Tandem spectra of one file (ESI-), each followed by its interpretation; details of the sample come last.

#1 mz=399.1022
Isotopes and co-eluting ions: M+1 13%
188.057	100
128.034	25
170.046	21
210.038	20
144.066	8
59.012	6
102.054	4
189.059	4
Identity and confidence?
Composition C14H20N2NaO10-; not identified further. Another ion of the same compound would help confirm this. Retention 123 s. Energy setting: 30.

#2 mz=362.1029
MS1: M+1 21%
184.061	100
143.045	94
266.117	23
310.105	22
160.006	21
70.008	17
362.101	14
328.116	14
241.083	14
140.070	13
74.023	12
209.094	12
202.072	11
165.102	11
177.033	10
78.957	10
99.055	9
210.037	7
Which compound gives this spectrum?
No confident formula. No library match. Retention 124 s. Energy setting: 30.

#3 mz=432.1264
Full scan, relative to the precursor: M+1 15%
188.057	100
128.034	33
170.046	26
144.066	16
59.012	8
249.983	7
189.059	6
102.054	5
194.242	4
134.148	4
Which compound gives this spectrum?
No confident formula. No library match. Retention 125 s. Energy setting: 30.

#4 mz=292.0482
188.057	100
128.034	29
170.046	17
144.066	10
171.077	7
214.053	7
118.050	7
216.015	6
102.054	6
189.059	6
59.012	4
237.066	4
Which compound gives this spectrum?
No confident formula. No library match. Retention 123 s. Energy setting: 30.

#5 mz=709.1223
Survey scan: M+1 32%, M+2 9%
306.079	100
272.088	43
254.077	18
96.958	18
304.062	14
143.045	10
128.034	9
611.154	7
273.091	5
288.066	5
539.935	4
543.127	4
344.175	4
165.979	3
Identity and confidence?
No confident formula. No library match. Retention 123 s. Energy setting: 30.

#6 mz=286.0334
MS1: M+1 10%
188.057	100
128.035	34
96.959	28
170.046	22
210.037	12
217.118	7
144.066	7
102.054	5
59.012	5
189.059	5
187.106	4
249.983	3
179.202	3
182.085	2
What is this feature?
Ranked ion formulas (unconfirmed): C8H17NO4PS2-, score 0.12. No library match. Retention 123 s. Energy setting: 30.

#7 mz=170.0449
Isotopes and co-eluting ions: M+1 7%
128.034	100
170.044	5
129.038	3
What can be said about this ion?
Likely formula C7H9NO4 ([M-H]-, ion C7H8NO4-). Confidence 0.71. Retention 123 s. Energy setting: 30.

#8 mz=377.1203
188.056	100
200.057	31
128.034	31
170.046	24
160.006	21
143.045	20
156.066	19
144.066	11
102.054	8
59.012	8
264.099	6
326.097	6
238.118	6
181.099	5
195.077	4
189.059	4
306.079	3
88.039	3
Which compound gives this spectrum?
Composition C14H21N2O10-; not identified further. Retention 124 s. Energy setting: 30.

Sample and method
Organism or sample type: Homo sapiens
Acquired on: Agilent 6545 QTOF
Sample metadata: strain: MDA-MB-231; genotype: control (empty vector); material: breast cancer cells; extract: 80% methanol; chromatography: Reversed phase; Agilent InfityLab Poroshell 120 SB-C18 (100 x 2.1mm, 2.7um)
Data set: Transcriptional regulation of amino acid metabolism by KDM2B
